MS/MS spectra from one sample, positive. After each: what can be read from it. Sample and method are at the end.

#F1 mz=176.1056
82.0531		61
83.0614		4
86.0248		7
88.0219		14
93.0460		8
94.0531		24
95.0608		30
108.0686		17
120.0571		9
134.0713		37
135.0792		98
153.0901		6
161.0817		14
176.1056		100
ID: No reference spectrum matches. No confident formula. Fragments with one fitting formula: 134.0713 C7H8N3+. It comes off at 0.2 min.

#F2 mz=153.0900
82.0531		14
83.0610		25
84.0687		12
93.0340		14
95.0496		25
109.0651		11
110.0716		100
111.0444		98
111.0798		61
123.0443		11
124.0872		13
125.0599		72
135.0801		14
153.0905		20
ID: Best ion formula, uncertain: C9H13O2+. A better scan would help confirm this. (p = 0.77). It comes off at 0.2 min.
Structure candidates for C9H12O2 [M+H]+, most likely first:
- 0.13 3,5-Dimethoxytoluene, COc1cc(C)cc(OC)c1
- 0.05 Trimethylhydroquinone, Cc1cc(O)c(C)c(C)c1O
- 0.05 4-methyl-2-propylcyclopent-4-ene-1,3-dione, CCCC1C(=O)C=C(C)C1=O
- 0.04 1-(5-methoxycyclohexa-1,4-dien-1-yl)ethanone, COC1=CCC=C(C(C)=O)C1
- 0.73 other
Peak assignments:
- 93.0340 = C6H5O+
- 95.0496 = C6H7O+
- 109.0651 = C7H9O+
- 111.0444 = C6H7O2+
- 111.0798 = C7H11O+
- 123.0443 = C7H7O2+
- 125.0599 = C7H9O2+
- 135.0801 = C9H11O+
- 153.0905 = precursor

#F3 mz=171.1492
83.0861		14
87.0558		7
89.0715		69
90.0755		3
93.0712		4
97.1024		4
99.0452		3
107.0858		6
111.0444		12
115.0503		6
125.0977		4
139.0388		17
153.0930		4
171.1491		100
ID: C9H19N2O+; most likely C9H18N2O as [M+H]+. No structure assigned. (p = 0.90). It comes off at 0.2 min.
Structure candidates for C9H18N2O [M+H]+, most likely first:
- 0.25 3-Cyclohexyl-1,1-dimethylurea, CN(C)C(=O)NC1CCCCC1
- 0.05 1-Cyclohexyl-3-ethylurea, CCNC(=O)NC1CCCCC1
- 0.70 other
Peak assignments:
- 83.0861 = C6H11+
- 87.0558 = C3H7N2O+
- 89.0715 = C3H9N2O+
- 107.0858 = C8H11+
- 171.1491 = precursor

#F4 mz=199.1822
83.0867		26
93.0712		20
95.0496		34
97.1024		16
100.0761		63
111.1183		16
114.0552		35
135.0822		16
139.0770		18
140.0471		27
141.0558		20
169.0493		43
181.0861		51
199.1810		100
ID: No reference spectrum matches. No confident formula. Fragments with one fitting formula: 100.0761 C5H10NO+. It comes off at 0.2 min.

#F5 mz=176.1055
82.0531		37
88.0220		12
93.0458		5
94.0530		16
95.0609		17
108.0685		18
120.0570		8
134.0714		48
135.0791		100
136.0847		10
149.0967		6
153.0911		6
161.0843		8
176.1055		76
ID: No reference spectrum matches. No confident formula. It comes off at 0.3 min.

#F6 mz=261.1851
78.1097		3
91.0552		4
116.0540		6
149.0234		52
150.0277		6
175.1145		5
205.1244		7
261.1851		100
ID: Best ion formula, uncertain: C17H25O2+. A better scan would help confirm this. It comes off at 0.3 min.

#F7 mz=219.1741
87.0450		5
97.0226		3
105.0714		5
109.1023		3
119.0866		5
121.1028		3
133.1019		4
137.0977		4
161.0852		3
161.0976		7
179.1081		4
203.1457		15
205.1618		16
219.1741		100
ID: Best ion formula, uncertain: C15H23O+. It comes off at 0.3 min.

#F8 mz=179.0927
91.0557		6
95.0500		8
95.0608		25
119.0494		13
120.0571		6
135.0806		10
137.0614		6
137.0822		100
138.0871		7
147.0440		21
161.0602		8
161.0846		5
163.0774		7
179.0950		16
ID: Best ion formula, uncertain: C8H11N4O+. A better scan would help confirm this. (p = 0.78). It comes off at 0.3 min.
Peak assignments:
- 95.0500 = C6H7O+
- 95.0608 = C5H7N2+
- 137.0822 = C6H9N4+
- 179.0950 = precursor

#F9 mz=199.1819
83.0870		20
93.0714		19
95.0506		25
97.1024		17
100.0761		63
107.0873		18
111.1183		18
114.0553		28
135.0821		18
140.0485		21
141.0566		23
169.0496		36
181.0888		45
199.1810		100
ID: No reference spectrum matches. No confident formula. Fragments with one fitting formula: 100.0761 C5H10NO+. It comes off at 0.3 min.

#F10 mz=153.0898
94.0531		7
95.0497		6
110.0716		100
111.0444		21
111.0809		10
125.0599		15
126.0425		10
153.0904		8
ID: C9H13O2+; most likely C9H12O2 as [M+H]+. No structure assigned. It comes off at 0.4 min.

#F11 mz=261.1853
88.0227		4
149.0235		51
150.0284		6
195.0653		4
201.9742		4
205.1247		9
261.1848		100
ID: Best ion formula, uncertain: C17H25O2+. A better scan would help confirm this. It comes off at 0.4 min.

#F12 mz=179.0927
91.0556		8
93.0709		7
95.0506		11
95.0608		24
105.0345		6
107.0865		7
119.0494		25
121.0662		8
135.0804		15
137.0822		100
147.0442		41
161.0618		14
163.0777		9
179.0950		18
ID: Best ion formula, uncertain: C8H11N4O+. A better scan would help confirm this. (p = 0.78). It comes off at 0.4 min.
Peak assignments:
- 95.0608 = C5H7N2+
- 137.0822 = C6H9N4+
- 179.0950 = precursor

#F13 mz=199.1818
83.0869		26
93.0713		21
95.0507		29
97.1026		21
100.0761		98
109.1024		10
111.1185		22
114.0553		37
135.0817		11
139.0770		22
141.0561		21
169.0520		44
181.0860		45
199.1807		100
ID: Reads as inorganic or metal-containing ion. A better scan would help confirm this. (p = 0.66). It comes off at 0.4 min.

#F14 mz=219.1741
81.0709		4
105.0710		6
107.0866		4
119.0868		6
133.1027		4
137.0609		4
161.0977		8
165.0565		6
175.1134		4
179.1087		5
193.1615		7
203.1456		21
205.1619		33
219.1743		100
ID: Composition C15H23O+; not identified further. It comes off at 0.4 min.

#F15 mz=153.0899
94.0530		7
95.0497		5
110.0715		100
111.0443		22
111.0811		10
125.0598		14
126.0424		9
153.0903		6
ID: C9H13O2+; most likely C9H12O2 as [M+H]+. No structure assigned. It comes off at 0.4 min.

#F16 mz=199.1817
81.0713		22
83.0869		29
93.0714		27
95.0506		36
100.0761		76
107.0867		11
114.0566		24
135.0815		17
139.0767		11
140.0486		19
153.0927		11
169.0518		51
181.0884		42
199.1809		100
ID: Reads as inorganic or metal-containing ion. A better scan would help confirm this. (p = 0.70). It comes off at 0.5 min.

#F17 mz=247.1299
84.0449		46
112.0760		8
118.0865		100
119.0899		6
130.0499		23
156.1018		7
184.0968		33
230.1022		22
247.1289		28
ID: [M+H]+ of C10H18N2O5, probably gamma-glutamylvaline, CC(C)C(NC(=O)CCC(N)C(=O)O)C(=O)O. Likely class: Carboxylic acids and derivatives. (p = 0.71). It comes off at 0.5 min.
Structure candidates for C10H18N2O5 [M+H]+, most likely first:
- 0.71 gamma-glutamylvaline, CC(C)C(NC(=O)CCC(N)C(=O)O)C(=O)O
- 0.08 2-amino-5-[[(1S)-1-carboxybutyl]amino]-5-oxopentanoic acid, CCCC(NC(=O)CCC(N)C(=O)O)C(=O)O
- 0.21 other
Peak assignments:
- 84.0449 = C4H6NO+
- 112.0760 = C6H10NO+
- 118.0865 = C5H12NO2+ (*NC(C(=O)O)C(C)C)
- 130.0499 = C5H8NO3+ (*C(=O)CCC(N)C(=O)O)
- 156.1018 = C8H14NO2+
- 184.0968 = C9H14NO3+
- 230.1022 = C10H16NO5+
- 247.1289 = precursor

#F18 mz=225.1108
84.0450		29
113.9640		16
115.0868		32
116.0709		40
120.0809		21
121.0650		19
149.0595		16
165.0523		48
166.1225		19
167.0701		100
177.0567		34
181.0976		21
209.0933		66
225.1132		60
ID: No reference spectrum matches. No confident formula. Fragments with one fitting formula: 120.0809 C8H10N+, 116.0709 C5H10NO2+, 115.0868 C5H11N2O+. Possible markers: 120.0809 (phenylalanine immonium). It comes off at 0.5 min.

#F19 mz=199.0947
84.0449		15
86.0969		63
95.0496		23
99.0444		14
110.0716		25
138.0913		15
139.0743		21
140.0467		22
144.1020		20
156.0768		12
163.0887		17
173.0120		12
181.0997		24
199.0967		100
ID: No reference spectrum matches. No confident formula. Neutral losses: C2H4O2 to 139.0743. It comes off at 0.5 min.

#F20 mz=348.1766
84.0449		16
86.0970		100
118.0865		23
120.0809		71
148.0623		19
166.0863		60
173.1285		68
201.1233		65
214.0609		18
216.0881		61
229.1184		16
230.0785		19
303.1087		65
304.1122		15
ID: C14H26N3O7+; most likely C14H25N3O7 as [M+H]+. No structure assigned. A better scan would help confirm this. (p = 0.83). It comes off at 0.6 min.
Structure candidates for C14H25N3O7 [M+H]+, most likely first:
- 0.14 Leu-Ser-Glu, CC(C)CC(N)C(=O)NC(CO)C(=O)NC(CCC(=O)O)C(=O)O
- 0.86 other
Peak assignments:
- 84.0449 = C4H6NO+
- 86.0970 = C5H12N+
- 118.0865 = C5H12NO2+
- 120.0809 = C8H10N+
- 148.0623 = C8H8N2O+•
- 166.0863 = C9H12NO2+
- 173.1285 = C8H17N2O2+
- 201.1233 = C9H17N2O3+
- 216.0881 = C9H14NO5+
- 229.1184 = C10H17N2O4+

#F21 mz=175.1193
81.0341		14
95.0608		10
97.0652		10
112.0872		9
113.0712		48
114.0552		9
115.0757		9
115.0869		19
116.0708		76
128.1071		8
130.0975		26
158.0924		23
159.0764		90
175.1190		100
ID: Composition C6H15N4O2+; not identified further. (p = 0.92). It comes off at 0.6 min.
Peak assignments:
- 95.0608 = C5H7N2+
- 112.0872 = C5H10N3+
- 113.0712 = C5H9N2O+
- 114.0552 = C5H8NO2+
- 115.0869 = C5H11N2O+
- 116.0708 = C5H10NO2+
- 130.0975 = C5H12N3O+
- 158.0924 = C6H12N3O2+
- 175.1190 = precursor

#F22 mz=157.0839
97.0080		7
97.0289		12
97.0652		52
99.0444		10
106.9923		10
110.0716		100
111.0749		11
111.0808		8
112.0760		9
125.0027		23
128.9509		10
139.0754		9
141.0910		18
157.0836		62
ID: Best ion formula, uncertain: C6H14NaO3+. This spectrum alone may not be enough to confirm it. It comes off at 0.6 min.

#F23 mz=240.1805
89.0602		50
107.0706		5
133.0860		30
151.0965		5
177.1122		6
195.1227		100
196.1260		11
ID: [M+NH4]+ of C10H22O5, probably 3,6,9,12-Tetraoxatetradecan-1-ol, CCOCCOCCOCCOCCO. (p = 0.73). It comes off at 0.6 min.
Structure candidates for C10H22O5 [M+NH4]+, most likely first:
- 0.73 3,6,9,12-Tetraoxatetradecan-1-ol, CCOCCOCCOCCOCCO
- 0.27 other
Peak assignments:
- 89.0602 = C4H9O2+
- 107.0706 = C4H11O3+ (*OCCOCCO)
- 151.0965 = C6H15O4+ (*OCCOCCOCCO)
- 177.1122 = C8H17O4+
- 195.1227 = C8H19O5+

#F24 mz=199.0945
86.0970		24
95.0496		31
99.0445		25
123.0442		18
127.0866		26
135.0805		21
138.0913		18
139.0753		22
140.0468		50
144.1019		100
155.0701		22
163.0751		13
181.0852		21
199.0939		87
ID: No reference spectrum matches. No confident formula. Neutral losses: H2O to 181.0852. It comes off at 0.7 min.

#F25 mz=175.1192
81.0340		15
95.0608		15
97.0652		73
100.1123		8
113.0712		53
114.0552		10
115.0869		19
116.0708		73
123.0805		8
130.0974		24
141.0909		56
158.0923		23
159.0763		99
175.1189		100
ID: C6H15N4O2+; most likely C6H14N4O2 as [M+H]+. No structure assigned. It comes off at 0.7 min.

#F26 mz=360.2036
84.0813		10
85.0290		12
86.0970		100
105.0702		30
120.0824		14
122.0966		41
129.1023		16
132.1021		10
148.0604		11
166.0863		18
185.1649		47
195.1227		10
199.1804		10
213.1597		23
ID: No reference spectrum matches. Tentative formulas, best first: C16H31N3O4P+ (score 0.12, explains 88%). Fragments with one fitting formula: 122.0966 C8H12N+, 105.0702 C8H9+, 86.0970 C5H12N+, 85.0290 C4H5O2+, 84.0813 C5H10N+. Possible markers: 86.0970 (leucine or isoleucine immonium). It comes off at 0.7 min.

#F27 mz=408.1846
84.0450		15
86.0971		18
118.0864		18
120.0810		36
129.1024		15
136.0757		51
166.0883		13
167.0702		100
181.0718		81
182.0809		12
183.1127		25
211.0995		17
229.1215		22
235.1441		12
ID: Best ion formula, uncertain: C17H30NO10+. A better scan would help confirm this. (p = 0.89). It comes off at 0.7 min.
Peak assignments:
- 167.0702 = C9H11O3+
- 181.0718 = C6H13O6+
- 182.0809 = C9H12NO3+
- 211.0995 = C14H13NO+•
- 229.1215 = C15H17O2+

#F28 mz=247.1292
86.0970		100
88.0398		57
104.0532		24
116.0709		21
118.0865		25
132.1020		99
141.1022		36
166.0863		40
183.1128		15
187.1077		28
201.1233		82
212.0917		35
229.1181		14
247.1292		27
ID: C10H19N2O5+; most likely C10H18N2O5 as [M+H]+. No structure assigned. (p = 0.99). It comes off at 0.7 min.
Structure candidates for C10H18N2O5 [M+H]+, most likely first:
- 0.30 aspartylleucine, CC(C)CC(NC(=O)C(N)CC(=O)O)C(=O)O
- 0.23 Asp-Ile, CCC(C)C(NC(=O)C(N)CC(=O)O)C(=O)O
- 0.47 other
Peak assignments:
- 86.0970 = C5H12N+
- 88.0398 = C3H6NO2+
- 116.0709 = C5H10NO2+
- 118.0865 = C5H12NO2+
- 132.1020 = C6H14NO2+
- 141.1022 = C7H13N2O+
- 166.0863 = C9H12NO2+
- 183.1128 = C9H15N2O2+
- 187.1077 = C8H15N2O3+
- 201.1233 = C9H17N2O3+
- 212.0917 = C10H14NO4+
- 229.1181 = C10H17N2O4+
- 247.1292 = precursor

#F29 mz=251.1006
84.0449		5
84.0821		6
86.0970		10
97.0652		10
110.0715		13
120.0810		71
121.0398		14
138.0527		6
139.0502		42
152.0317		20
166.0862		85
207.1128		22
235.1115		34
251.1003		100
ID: [M+Na]+ of C10H16N2O4; a weak lead is Pyroglutamylvaline, CC(C)C(NC(=O)C1CCC(=O)N1)C(=O)O or something close to it. This ion alone may not settle the call. (p = 0.54). It comes off at 0.7 min.
Peak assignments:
- 84.0449 = C4H6NO+
- 86.0970 = C5H12N+
- 97.0652 = C6H9O+
- 120.0810 = C8H10N+
- 121.0398 = C6H5N2O+
- 138.0527 = C5H9NNaO2+
- 139.0502 = C6H7N2O2+
- 152.0317 = C5H7NNaO3+
- 166.0862 = C9H12NO2+
- 251.1003 = precursor

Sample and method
Listed for the study as a whole: Homo sapiens, environmental samples
MS platform: Orbitrap (Q-Exactive)
Preparation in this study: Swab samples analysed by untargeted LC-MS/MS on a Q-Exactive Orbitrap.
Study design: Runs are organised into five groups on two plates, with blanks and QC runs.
Material: swab
